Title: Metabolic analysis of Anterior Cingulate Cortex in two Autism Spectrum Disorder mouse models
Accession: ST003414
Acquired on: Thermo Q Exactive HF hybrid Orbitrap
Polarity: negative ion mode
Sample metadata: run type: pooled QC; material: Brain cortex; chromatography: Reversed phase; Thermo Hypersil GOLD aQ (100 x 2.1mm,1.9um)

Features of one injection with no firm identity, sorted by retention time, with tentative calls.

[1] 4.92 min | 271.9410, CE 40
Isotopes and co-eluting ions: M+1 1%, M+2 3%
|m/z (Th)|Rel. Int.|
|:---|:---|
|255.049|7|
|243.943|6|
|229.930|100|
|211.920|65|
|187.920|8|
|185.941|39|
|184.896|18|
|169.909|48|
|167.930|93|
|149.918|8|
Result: Likely inorganic or metal-containing ion. (p = 0.80)

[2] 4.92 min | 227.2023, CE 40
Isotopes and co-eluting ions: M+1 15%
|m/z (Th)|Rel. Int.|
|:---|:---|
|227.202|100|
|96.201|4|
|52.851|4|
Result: Tentative composition C14H27O2-. This scan alone may not settle the call.

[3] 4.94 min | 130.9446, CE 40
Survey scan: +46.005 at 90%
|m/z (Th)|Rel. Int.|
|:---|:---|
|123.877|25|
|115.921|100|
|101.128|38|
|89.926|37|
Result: Likely inorganic or metal-containing ion. (p = 0.80)

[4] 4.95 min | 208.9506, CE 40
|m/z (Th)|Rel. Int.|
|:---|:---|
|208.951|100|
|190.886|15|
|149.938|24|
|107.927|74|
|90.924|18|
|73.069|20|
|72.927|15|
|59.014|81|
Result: Likely inorganic or metal-containing ion. (p = 0.80)

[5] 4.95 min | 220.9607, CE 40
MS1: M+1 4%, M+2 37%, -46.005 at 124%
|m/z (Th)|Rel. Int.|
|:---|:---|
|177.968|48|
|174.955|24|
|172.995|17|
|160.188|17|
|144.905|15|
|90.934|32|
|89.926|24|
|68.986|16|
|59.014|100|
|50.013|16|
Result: Likely inorganic or metal-containing ion. (p = 0.80)

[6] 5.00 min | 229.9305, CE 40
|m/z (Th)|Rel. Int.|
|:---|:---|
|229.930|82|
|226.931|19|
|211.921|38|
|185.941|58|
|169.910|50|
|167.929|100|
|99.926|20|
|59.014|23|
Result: Likely inorganic or metal-containing ion. (p = 0.80)

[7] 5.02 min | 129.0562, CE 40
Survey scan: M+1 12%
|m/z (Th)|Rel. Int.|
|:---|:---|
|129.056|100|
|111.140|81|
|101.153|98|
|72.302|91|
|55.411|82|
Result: The ion is C6H9O3-. This scan alone may not settle the call. Some main peaks are unassigned, so the spectrum may be mixed.

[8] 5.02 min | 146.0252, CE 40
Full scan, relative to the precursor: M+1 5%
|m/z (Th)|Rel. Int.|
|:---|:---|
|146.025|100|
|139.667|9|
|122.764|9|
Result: Tentative composition C8H4NO2-. This scan alone may not settle the call.

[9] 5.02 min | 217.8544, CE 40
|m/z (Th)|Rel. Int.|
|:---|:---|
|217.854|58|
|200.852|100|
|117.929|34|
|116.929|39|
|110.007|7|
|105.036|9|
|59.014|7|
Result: Likely inorganic or metal-containing ion. (p = 0.80)

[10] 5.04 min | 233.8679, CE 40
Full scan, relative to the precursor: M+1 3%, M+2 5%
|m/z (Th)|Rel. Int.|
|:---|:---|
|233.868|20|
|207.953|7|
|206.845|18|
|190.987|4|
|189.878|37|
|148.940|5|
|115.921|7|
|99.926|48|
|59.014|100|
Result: Likely inorganic or metal-containing ion. (p = 0.80)

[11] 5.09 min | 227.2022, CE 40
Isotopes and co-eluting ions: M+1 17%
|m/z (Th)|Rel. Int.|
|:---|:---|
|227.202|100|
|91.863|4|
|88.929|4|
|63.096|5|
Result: The ion is C14H27O2-.

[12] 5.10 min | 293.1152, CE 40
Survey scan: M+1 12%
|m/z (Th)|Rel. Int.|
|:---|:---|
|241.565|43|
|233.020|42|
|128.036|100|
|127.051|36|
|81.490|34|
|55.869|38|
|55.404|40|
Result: [M-H]- of C14H18N2O5; a weak lead is Glutamylphenylalanine, NC(CCC(=O)NC(Cc1ccccc1)C(=O)O)C(=O)O or something close to it. Some main peaks are unassigned, so the spectrum may be mixed.

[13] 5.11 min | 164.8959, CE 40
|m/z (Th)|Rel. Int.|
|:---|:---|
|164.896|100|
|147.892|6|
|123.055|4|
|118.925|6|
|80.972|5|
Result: Likely inorganic or metal-containing ion. (p = 0.65)

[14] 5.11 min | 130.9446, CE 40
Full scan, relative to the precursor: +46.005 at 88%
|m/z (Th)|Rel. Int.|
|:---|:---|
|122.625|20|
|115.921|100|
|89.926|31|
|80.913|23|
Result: Likely inorganic or metal-containing ion. This scan alone may not settle the call. (p = 0.78)

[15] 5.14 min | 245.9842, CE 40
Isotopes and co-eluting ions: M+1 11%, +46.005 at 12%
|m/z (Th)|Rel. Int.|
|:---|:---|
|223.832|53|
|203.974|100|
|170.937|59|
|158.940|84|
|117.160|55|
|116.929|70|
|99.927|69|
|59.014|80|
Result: Likely inorganic or metal-containing ion. (p = 0.80)
